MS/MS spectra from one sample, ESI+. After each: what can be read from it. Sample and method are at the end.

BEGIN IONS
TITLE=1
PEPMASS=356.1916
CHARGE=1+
59.0496 10 C3H7O+
87.0441 100 C4H7O2+
89.0597 77 C4H9O2+
90.9766 6
103.0753 10 C5H11O2+
107.0703 2
131.0703 33 C6H11O3+
133.0859 37
147.1016 2
163.0969 4
175.0963 18 C8H15O4+
177.1120 12
207.0540 2
219.1228 4
220.9345 4
233.0683 3
246.0771 6
253.1638 2
268.0903 42
333.0702 2
339.2010 6
END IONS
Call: Likely formula C14H26O9 ([M+NH4]+, ion C14H30NO9+). Elutes at 165 s.

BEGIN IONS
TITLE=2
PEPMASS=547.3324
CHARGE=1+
87.0441 10 C4H7O2+
89.0597 100 C4H9O2+ (*CCOCCO)
131.0703 3
133.0859 50
177.1121 10
END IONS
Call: Likely dodecaethylene glycol, OCCOCCOCCOCCOCCOCCOCCOCCOCCOCCOCCOCCO (C24H50O13, [M+H]+). Likely class: Organooxygen compounds. Elutes at 179 s.
Ranked candidates for C24H50O13 [M+H]+: dodecaethylene glycol, OCCOCCOCCOCCOCCOCCOCCOCCOCCOCCOCCOCCO, p=0.84; other, p=0.16

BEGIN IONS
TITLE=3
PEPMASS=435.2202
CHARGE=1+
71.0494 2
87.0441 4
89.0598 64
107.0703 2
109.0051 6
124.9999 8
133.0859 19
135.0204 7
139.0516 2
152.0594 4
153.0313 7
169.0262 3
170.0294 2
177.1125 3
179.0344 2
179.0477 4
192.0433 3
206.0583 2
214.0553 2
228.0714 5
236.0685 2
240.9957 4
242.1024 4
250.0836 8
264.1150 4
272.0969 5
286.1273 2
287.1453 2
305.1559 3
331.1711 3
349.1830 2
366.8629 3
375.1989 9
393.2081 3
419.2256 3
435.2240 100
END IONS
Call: Losses from the precursor: C2H4O2 to 375.1989. Small ions: 89.0598 C4H9O2+, 87.0441 C4H7O2+. Possible markers: 89.0598 (polyethylene glycol unit). No confident formula. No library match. Elutes at 176 s.

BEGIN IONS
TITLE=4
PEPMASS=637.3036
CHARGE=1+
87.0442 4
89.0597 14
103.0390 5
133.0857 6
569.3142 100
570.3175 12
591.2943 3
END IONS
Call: Small ions: 89.0597 C4H9O2+. Candidate ion formulas, none certain: C33H49O10S+ (score 0.33, explains 93%). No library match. Elutes at 180 s.

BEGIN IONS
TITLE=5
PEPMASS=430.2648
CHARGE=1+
59.0496 31 C3H7O+
67.0546 8 C5H7+
71.0494 17 C4H7O+
73.0286 3
73.0651 3
87.0441 100 C4H7O2+
88.0477 3
89.0597 85 C4H9O2+
90.0630 4
99.0440 4 C5H7O2+
103.0390 25 C4H7O3+
103.0754 29 C5H11O2+
104.0785 3
105.0698 3
107.0703 2
109.1013 5 C8H13+
113.0594 3
115.0752 6 C6H11O2+
131.0703 9 C6H11O3+
133.0859 47
134.0892 2
147.0651 6 C6H11O4+
147.1016 6 C7H15O3+
175.0963 5 C8H15O4+
177.1122 15
191.0910 3
198.9852 3
219.1229 3
247.0307 4
265.0427 4
283.1747 2
325.1854 5 C14H29O8+
367.0751 5
371.0404 3
402.1589 3
413.2353 2
END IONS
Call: Tentatively CCOC(=O)COCCOCCOCCOCCOCCOCCOCCO (C18H36O10, [M+NH4]+). Likely class: Carboxylic acids and derivatives. Elutes at 177 s.
Ranked candidates for C18H36O10 [M+NH4]+: CCOC(=O)COCCOCCOCCOCCOCCOCCOCCO, p=0.64; COC(=O)CCOCCOCCOCCOCCOCCOCCOCCO, p=0.05; other, p=0.31

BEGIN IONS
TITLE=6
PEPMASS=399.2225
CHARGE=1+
59.0496 7 C3H7O+
73.0286 68 C3H5O2+
87.0441 89 C4H7O2+
89.0597 100 C4H9O2+
99.0440 10 C5H7O2+
103.0389 31 C4H7O3+
103.0758 3
107.0707 3
115.0753 6 C6H11O2+
117.0546 11 C5H9O3+
131.0701 6 C6H11O3+
133.0859 49
134.0899 3
147.0648 7 C6H11O4+
171.0333 3
174.0731 3
177.1120 10
196.0865 3
206.0588 5
213.0488 3
218.0997 5
293.1448 3
END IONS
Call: Likely formula C17H34O10 ([M+H]+, ion C17H35O10+). Likely class: Carboxylic acids and derivatives. Elutes at 171 s.
Ranked candidates for C17H34O10 [M+H]+: O=C(O)CCOCCOCCOCCOCCOCCOCCOCCO, p=0.17; COC(=O)COCCOCCOCCOCCOCCOCCOCCO, p=0.13; O=COCCOCCOCCOCCOCCOCCOCCOCCO (in silico), p=0.12; other, p=0.58

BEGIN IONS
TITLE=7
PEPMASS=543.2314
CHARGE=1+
145.0169 2
163.0278 10
189.0433 10 C11H6N2Na+
207.0540 19
233.0695 36 C13H10N2NaO+
251.0800 18 C13H12N2NaO2+
259.0849 4
277.0953 29 C15H14N2NaO2+
303.1109 8 C17H16N2NaO2+
321.1216 8 C17H18N2NaO3+
347.1376 4
365.1483 4
409.1743 4
453.2006 8
497.2267 100 C25H34N2NaO7+
498.2296 7
END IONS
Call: Tentative composition C26H36N2NaO9+. This ion alone may not settle the call. Elutes at 166 s.

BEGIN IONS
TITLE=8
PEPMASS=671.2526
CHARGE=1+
61.0846 3
79.0542 3 C6H7+
81.0699 4 C6H9+
87.0441 6 C4H7O2+
89.0597 18 C4H9O2+
91.0541 3 C7H7+
105.0697 3 C8H9+
133.0862 7
135.0549 3 C7H7N2O+
185.1327 11 C14H17+
195.0309 4
322.2639 4
551.3040 16
581.7978 4
671.2521 100 C27H44KN4O13+ (precursor)
END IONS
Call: Tentative composition C27H44KN4O13+. This ion alone may not settle the call. Elutes at 170 s.

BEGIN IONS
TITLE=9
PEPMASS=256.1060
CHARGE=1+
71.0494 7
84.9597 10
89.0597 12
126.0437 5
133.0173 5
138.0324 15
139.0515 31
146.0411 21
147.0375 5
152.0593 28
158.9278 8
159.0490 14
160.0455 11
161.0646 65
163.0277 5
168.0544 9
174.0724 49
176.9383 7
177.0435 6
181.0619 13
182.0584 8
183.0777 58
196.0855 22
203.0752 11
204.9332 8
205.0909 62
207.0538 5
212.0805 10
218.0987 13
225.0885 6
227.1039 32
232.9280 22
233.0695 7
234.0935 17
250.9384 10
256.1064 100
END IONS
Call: Losses from the precursor: C2H4O2 to 196.0855. Small ions: 89.0597 C4H9O2+, 71.0494 C4H7O+. Possible markers: 89.0597 (polyethylene glycol unit). No confident formula. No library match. Elutes at 166 s.

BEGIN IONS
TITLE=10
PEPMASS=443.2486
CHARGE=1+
73.0287 100 C3H5O2+
87.0442 9 C4H7O2+
89.0598 92 C4H9O2+
105.0700 2
117.0546 3
131.0704 2
133.0860 45
177.1122 8
205.1071 2
END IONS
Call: Likely formula C19H38O11 ([M+H]+, ion C19H39O11+). Elutes at 178 s.
Ranked candidates for C19H38O11 [M+H]+: O=COCCOCCOCCOCCOCCOCCOCCOCCOCCO (in silico), p=0.17; O=C(O)CCOCCOCCOCCOCCOCCOCCOCCOCCO, p=0.05; other, p=0.78

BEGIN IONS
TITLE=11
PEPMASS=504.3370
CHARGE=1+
87.0441 7 C4H7O2+
89.0597 100 C4H9O2+
131.0703 3
133.0859 71
177.1121 22
221.1383 4
459.2799 11 C20H43O11+
504.3371 5 C22H50NO11+ (precursor)
END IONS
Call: Tentatively CCOCCOCCOCCOCCOCCOCCOCCOCCOCCOCCO (C22H46O11, [M+NH4]+). Likely class: Organooxygen compounds. Elutes at 165 s.
Ranked candidates for C22H46O11 [M+NH4]+: CCOCCOCCOCCOCCOCCOCCOCCOCCOCCOCCO, p=0.64; OCCOCCOCCOCCOCCCCOCCOCCOCCOCCOCCO, p=0.03; other, p=0.33

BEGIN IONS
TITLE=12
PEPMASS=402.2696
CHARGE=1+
59.0496 71 C3H7O+
87.0440 6 C4H7O2+
89.0597 86 C4H9O2+
103.0753 100 C5H11O2+ (*CCOCCOC)
131.0704 2
133.0858 53
147.1015 33 C7H15O3+ (*CCOCCOCCOC)
177.1120 14
385.2431 17 C17H37O9+
END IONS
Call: Likely COCCOCCOCCOCCOCCOCCOCCOCCO (C17H36O9, [M+NH4]+). Likely class: Organooxygen compounds. Elutes at 169 s.
Ranked candidates for C17H36O9 [M+NH4]+: COCCOCCOCCOCCOCCOCCOCCOCCO, p=0.76; other, p=0.24

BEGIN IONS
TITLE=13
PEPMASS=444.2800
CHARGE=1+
57.0339 2
59.0495 2
71.0494 3
73.0286 33 C3H5O2+
87.0441 30 C4H7O2+
89.0597 100 C4H9O2+
90.0632 3
101.0596 28 C5H9O2+
103.0389 36 C4H7O3+
103.0754 2
105.0698 8 C8H9+
107.0702 3
115.0752 3
117.0545 24 C5H9O3+
119.0852 9 C9H11+
131.0703 9 C6H11O3+
133.0859 64
134.0887 3
145.0860 13 C7H13O3+
147.0649 4
161.1319 3
175.0603 2
175.0971 3
177.1125 20
191.0914 3
265.0752 2
327.1973 2
341.1821 4 C14H29O9+
361.0659 2
371.2290 11 C16H35O9+
399.2245 2
421.1302 3
444.2784 8 C19H42NO10+ (precursor)
END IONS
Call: Tentative composition C19H42NO10+. Elutes at 171 s.
Ranked candidates for C19H38O10 [M+NH4]+: CCOC(=O)CCOCCOCCOCCOCCOCCOCCOCCO, p=0.45; other, p=0.55

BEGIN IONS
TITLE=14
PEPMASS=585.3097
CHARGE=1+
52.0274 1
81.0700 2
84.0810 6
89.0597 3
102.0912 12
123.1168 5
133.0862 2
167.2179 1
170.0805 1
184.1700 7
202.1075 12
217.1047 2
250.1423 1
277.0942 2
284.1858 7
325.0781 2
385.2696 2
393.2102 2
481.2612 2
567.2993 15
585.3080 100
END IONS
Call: Losses from the precursor: H2O to 567.2993. Small ions: 123.1168 C9H15+, 89.0597 C4H9O2+, 84.0810 C5H10N+, 81.0700 C6H9+. Possible markers: 89.0597 (polyethylene glycol unit), 84.0810 (lysine or pipecolate immonium). No confident formula. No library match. Elutes at 170 s.

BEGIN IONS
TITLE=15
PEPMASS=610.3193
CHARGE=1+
73.0288 2
87.0442 18 C4H7O2+
89.0597 100 C4H9O2+
109.0050 10
133.0859 50
135.0206 95
177.1121 9
179.0467 32
223.0730 8 C11H7N6+
229.0355 2
255.0517 22 C12H7N4O3+
267.1002 10
299.0766 14
311.1251 5
331.1727 7
447.3471 6
519.2087 44
593.2971 10
END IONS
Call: Tentative composition C27H44N7O9+. This ion alone may not settle the call. Elutes at 165 s.

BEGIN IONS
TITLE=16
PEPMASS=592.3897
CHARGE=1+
87.0441 12 C4H7O2+
89.0597 100 C4H9O2+
131.0704 4
133.0859 66
175.0965 2
177.1121 19
221.1386 3
547.3317 3
592.3917 2 C26H58NO13+ (precursor)
END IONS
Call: Likely formula C26H54O13 ([M+NH4]+, ion C26H58NO13+). Likely class: Organooxygen compounds. Elutes at 178 s.
Ranked candidates for C26H54O13 [M+NH4]+: CCOCCOCCOCCOCCOCCOCCOCCOCCOCCOCCOCCOCCO, p=0.43; OCCOCCOCCOCCOCCOCCCCOCCOCCOCCOCCOCCOCCO, p=0.05; other, p=0.52

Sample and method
Mass spectrometer: Q Exactive
Study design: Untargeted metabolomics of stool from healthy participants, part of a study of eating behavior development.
Run type: blank
Method: C18 RP-UHPLC, Q Exactive, positive mode
Title: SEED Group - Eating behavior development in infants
